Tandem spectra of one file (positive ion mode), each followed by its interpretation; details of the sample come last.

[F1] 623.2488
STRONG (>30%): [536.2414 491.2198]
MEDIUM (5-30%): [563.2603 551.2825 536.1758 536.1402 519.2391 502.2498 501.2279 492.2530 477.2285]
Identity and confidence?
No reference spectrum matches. Candidate ion formulas, none certain: C30H38F3N4O5S+ 0.09. RT = 1243 s

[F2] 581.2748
STRONG (>30%): [553.2800 [C33H37N4O4+] 550.2543 549.2487 [C33H33N4O4+] 476.2200]
MEDIUM (5-30%): [552.2747 551.2620 549.1813 538.2912 537.2874 535.2749 522.2606 [C32H34N4O3+•] 521.2566 509.2923 503.2433 [C32H31N4O2+] 477.2833 477.2336 450.2364 449.2320]
Which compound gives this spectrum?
C34H37N4O5+; most likely C34H36N4O5 as [M+H]+. No structure assigned. (p = 0.79). RT = 1284 s

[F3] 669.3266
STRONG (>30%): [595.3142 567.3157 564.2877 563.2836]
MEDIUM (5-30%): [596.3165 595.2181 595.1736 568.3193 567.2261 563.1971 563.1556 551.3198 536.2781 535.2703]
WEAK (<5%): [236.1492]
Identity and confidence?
The ion is C38H45N4O7+. This scan alone may not settle the call. RT = 1315 s

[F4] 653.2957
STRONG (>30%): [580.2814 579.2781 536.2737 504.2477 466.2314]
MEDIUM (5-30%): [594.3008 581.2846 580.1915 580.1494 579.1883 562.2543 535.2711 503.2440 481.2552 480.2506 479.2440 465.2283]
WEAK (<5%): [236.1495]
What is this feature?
Best ion formula, uncertain: C37H41N4O7+. This scan alone may not settle the call. RT = 1324 s

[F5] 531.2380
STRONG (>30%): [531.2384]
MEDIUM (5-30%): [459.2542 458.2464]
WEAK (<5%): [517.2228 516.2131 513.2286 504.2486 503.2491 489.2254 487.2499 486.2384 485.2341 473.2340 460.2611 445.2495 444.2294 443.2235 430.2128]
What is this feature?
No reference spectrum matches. Candidate ion formulas, none certain: C33H31N4O3+ 0.29. RT = 1311 s

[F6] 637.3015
STRONG (>30%): [545.2554]
MEDIUM (5-30%): [612.7833 608.1249 605.2962 573.2686 [C32H37N4O6+] 563.2841 535.2878 503.2535 [C30H35N2O5+] 459.2255 351.4153]
WEAK (<5%): [516.2535 [C35H34NO3+] 454.3698 324.3426]
What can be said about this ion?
C37H41N4O6+; most likely C37H40N4O6 as [M+H]+. No structure assigned. This scan alone may not settle the call. (p = 0.92). RT = 1317 s.
Ranked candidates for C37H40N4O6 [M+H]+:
  C=Cc1c(C)c2cc3[nH]c(cc4nc(c(CC(=O)OC)c5nc(cc1[nH]2)C(C)=C5C(=O)OC)C(CCC(=O)OC)C4C)c(C)c3C=C: 0.30
  C=Cc1cc2cc3[nH]c(cc4nc(cc5nc(cc1[nH]2)C(C)=C5CCC(=O)OC)C(CCC(=O)OC)=C4C)c(C)c3CCC(=O)OC: 0.03
  other: 0.67

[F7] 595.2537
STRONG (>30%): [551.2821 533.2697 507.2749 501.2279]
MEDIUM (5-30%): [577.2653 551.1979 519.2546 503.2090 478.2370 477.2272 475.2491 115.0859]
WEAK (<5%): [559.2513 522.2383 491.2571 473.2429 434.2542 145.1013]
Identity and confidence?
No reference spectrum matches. No formula scored well. RT = 1223 s

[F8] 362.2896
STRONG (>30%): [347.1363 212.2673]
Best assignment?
The ion is C19H40NO5+. This scan alone may not settle the call. RT = 1193 s

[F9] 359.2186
STRONG (>30%): [359.2188 [C20H32NaO4+ precursor]]
WEAK (<5%): [234.0826 233.0782 [C11H14NaO4+] 199.1110 185.0936 [C11H14NaO+] 171.0782 [C10H12NaO+] 121.1012 [C9H13+] 116.0525]
Identity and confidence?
C20H32NaO4+; most likely C20H32O4 as [M+Na]+. No structure assigned. (p = 0.74). RT = 1231 s

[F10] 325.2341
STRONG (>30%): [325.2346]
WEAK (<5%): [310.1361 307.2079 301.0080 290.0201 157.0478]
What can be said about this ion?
Best ion formula, uncertain: C17H34NaO4+. This scan alone may not settle the call. RT = 1228 s

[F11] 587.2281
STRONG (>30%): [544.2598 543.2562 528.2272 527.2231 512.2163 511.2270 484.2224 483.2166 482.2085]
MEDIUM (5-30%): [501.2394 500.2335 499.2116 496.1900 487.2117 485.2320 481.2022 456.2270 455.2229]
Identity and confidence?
Best ion formula, uncertain: C35H31N4O5+. This scan alone may not settle the call. RT = 1281 s

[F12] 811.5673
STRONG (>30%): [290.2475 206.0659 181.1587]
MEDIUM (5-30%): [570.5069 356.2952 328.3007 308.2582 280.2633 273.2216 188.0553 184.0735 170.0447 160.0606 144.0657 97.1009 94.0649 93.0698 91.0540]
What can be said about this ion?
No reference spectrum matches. No formula scored well. Small ions: 170.0447 C7H8NO4+, 160.0606 C6H10NO4+, 144.0657 C6H10NO3+, 97.1009 C7H13+, 94.0649 C6H8N+, 93.0698 C7H9+, 91.0540 C7H7+. RT = 1261 s

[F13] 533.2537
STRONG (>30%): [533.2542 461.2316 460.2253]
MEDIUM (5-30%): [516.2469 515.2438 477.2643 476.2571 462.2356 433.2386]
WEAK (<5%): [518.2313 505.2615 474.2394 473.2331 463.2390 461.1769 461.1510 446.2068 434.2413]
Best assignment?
C33H33N4O3+; most likely C33H32N4O3 as [M+H]+. No structure assigned. RT = 1279 s

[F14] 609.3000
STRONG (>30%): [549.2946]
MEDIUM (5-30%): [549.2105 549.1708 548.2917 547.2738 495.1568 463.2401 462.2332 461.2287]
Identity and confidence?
Best ion formula, uncertain: C36H39N4O5+. What was isolated is the M+2 isotope of that ion. RT = 1321 s

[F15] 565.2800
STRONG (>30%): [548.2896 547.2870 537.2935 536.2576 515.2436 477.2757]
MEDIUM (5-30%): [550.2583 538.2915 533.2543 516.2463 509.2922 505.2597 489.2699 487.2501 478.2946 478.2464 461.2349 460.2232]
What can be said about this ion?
C34H37N4O4+; most likely C34H36N4O4 as [M+H]+. No structure assigned. RT = 1300 s

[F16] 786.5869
STRONG (>30%): [459.3507 458.3481 [C25H48NO6+] 192.1230 [C8H18NO4+] 104.1069 [C5H14NO+]]
MEDIUM (5-30%): [558.3792 [C33H52NO6+] 184.0728 [C9H12O4+•] 160.0970 [C7H14NO3+] 131.0857 [C10H11+] 119.0857 [C9H11+] 117.0700 [C9H9+] 105.0697 [C8H9+] 95.0853 [C7H11+] 93.0700 [C7H9+] 91.0540 [C7H7+] 81.0696 [C6H9+] 79.0540 [C6H7+] 72.0805 [C4H10N+] 67.0541 [C5H7+]]
What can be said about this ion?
Best ion formula, uncertain: C47H80NO8+. RT = 1234 s

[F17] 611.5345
STRONG (>30%): [130.0861 [C6H12NO2+] 115.0864 [C5H11N2O+] 70.0649 [C4H8N+]]
MEDIUM (5-30%): [371.3268 [C21H43N2O3+] 369.3111 [C21H41N2O3+] 366.2998 [C22H40NO3+] 352.2836 [C21H38NO3+] 351.3002 [C21H39N2O2+] 337.2848 [C20H37N2O2+] 333.2895 [C21H37N2O+] 319.2747 [C20H35N2O+] 173.0922 [C7H13N2O3+] 147.1126 [C6H15N2O2+] 116.0703 [C5H10NO2+]]
WEAK (<5%): [383.3273 [C22H43N2O3+] 365.3142]
What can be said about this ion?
[M+H]+ of C36H70N2O5; a weak lead is 5-amino-2-(7-octadecanoyloxytridecanoylamino)pentanoic acid, CCCCCCCCCCCCCCCCCC(=O)OC(CCCCCC)CCCCCC(=O)NC(CCCN)C(=O)O or something close to it. Likely class: Carboxylic acids and derivatives. (p = 0.52). RT = 1217 s

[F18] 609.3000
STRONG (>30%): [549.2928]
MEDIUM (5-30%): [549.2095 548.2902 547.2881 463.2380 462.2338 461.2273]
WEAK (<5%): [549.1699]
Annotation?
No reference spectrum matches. No formula scored well. RT = 1312 s

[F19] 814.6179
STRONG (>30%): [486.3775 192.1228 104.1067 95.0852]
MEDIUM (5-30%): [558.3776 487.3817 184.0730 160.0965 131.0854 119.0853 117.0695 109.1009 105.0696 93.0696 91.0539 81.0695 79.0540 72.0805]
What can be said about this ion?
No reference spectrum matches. No formula scored well. Small ions: 160.0965 C7H14NO3+, 131.0854 C10H11+, 119.0853 C9H11+, 117.0695 C9H9+, 109.1009 C8H13+, 105.0696 C8H9+, 104.1067 C5H14NO+, 95.0852 C7H11+, 93.0696 C7H9+, 91.0539 C7H7+, 81.0695 C6H9+, 79.0540 C6H7+, 72.0805 C4H10N+. RT = 1256 s

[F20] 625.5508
STRONG (>30%): [115.0864 [C5H11N2O+] 70.0649 [C4H8N+]]
MEDIUM (5-30%): [383.3259 [C22H43N2O3+] 366.2990 [C22H40NO3+] 365.3156 [C22H41N2O2+] 173.0917 [C7H13N2O3+] 130.0861 [C6H12NO2+] 116.0703 [C5H10NO2+]]
WEAK (<5%): [351.3000 [C21H39N2O2+] 347.3058 333.2896 [C21H37N2O+] 147.1128 [C6H15N2O2+]]
Best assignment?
C37H73N2O5+; most likely C37H72N2O5 as [M+H]+. No structure assigned. (p = 0.96). RT = 1238 s.
Ranked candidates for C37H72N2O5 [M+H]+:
  Ornithine-containing lipid, CC(C)CCCCCCCCCCCC(=O)OC(CCCCCCCCCCCC(C)C)CC(=O)NC(CCCN)C(=O)O: 0.14
  CCCCCCCCCCCCCCCC(=O)OC(CCCCCCCC)CCCCCCC(=O)NC(CCCN)C(=O)O: 0.04
  other: 0.82

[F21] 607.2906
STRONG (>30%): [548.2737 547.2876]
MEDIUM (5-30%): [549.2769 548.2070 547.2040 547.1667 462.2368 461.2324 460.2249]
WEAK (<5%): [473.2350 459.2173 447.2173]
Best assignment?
C36H39N4O5+; most likely C36H38N4O5 as [M+H]+. No structure assigned. RT = 1312 s

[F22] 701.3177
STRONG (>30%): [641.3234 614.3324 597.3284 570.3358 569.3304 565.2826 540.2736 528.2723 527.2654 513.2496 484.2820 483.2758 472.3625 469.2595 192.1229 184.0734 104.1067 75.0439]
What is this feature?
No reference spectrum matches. No formula scored well. Small ions: 104.1067 C5H14NO+, 75.0439 C3H7O2+. RT = 1250 s

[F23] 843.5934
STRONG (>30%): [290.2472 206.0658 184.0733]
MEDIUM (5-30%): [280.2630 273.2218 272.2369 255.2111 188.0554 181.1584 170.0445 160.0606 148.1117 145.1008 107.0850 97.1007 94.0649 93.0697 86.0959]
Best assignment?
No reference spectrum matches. No formula scored well. Small ions: 170.0445 C7H8NO4+, 160.0606 C6H10NO4+, 148.1117 C10H14N+, 145.1008 C11H13+, 107.0850 C8H11+, 97.1007 C7H13+, 94.0649 C6H8N+, 93.0697 C7H9+, 86.0959 C5H12N+. RT = 1211 s

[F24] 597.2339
STRONG (>30%): [553.2443 [C32H33N4O5+] 522.2215 521.2184 [C31H29N4O4+]]
MEDIUM (5-30%): [569.2395 [C32H33N4O6+] 554.2473 521.1546 521.1216]
WEAK (<5%): [523.2285 470.1948 [C29H28NO5+]]
Annotation?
C33H33N4O7+; most likely C33H32N4O7 as [M+H]+. No structure assigned. Likely class: Tetrapyrroles and derivatives. (p = 0.79). RT = 1247 s.
Ranked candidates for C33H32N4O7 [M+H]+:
  CCC1(C)C(=O)c2cc3nc(cc4[nH]c(c5c6[nH]c(cc1n2)c(C)c6C(=O)OC5=O)C(CCC(=O)OC)C4C)C(C)=C3C=O: 0.06
  CCC1(C)C(=O)c2cc3[nH]c4c(c5[nH]c(cc6nc(cc1n2)C(C=O)=C6C)C(C)C5CCC(=O)OC)C(=O)OC(=O)c4c3C: 0.05
  other: 0.89

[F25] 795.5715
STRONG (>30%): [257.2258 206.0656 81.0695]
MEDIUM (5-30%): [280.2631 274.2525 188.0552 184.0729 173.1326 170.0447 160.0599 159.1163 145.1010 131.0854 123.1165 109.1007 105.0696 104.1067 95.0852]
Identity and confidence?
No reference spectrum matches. No formula scored well. Small ions: 173.1326 C13H17+, 170.0447 C7H8NO4+, 159.1163 C12H15+, 145.1010 C11H13+, 131.0854 C10H11+, 123.1165 C9H15+, 109.1007 C8H13+, 105.0696 C8H9+, 104.1067 C5H14NO+, 95.0852 C7H11+, 81.0695 C6H9+. RT = 1316 s

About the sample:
Source given for the study: environmental samples
Mass spectrometer: Q Exactive
Preparation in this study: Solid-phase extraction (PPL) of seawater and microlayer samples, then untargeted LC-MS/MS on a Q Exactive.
Setting: seaspray mesocosm
Material: total organic matter
Extract: solid-phase extraction (PPL)
Dataset: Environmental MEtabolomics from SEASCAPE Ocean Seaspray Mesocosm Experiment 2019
